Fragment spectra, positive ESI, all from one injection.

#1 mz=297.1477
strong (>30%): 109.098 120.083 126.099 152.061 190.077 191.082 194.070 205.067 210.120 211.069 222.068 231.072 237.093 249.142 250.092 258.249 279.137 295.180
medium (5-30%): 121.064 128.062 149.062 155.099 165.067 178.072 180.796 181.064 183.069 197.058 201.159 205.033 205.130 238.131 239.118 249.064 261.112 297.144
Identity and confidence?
Ion formula probably C19H21O3+. Much of the strong signal is not assigned to this ion. Retention 3.9 min.

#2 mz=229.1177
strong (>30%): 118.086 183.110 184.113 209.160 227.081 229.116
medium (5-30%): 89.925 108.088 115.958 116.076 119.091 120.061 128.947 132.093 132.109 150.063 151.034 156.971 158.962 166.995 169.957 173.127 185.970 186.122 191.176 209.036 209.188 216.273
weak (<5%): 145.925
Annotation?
Ion formula probably C10H17N2O4+. This scan alone may not settle the call. Much of the strong signal is not assigned to this ion. Retention 0.8 min.

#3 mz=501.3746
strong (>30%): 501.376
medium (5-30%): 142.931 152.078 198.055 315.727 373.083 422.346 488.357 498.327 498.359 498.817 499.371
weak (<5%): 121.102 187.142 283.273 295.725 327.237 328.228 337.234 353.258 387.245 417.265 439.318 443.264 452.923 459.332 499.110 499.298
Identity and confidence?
Ion formula probably C26H54NaO7+. This ion alone may not settle the call. Retention 7.4 min.

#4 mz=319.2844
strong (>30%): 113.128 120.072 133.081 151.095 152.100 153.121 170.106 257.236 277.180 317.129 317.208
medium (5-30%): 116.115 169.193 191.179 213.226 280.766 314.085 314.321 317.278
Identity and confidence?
Ion formula probably C18H39O4+. Much of the strong signal is not assigned to this ion. Retention 6.2 min.

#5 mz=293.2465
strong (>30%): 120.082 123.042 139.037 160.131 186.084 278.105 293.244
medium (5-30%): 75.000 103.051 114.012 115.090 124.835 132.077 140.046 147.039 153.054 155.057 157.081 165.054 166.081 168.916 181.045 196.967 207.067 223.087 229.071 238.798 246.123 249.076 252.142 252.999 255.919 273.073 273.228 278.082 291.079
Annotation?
Ion formula probably C14H33N2O4+. This scan alone may not settle the call. Much of the strong signal is not assigned to this ion. Retention 1.9 min.

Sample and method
Organism: Homo sapiens
Instrument: maXis
Study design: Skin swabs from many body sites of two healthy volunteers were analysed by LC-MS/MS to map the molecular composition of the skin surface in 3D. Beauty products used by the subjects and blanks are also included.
Run details: clinical group: healthy; extract: ethanol-water (1:1); method: electrospray ionization (positive), C18 reverse phase, maXis Impact; material: skin swab
Dataset: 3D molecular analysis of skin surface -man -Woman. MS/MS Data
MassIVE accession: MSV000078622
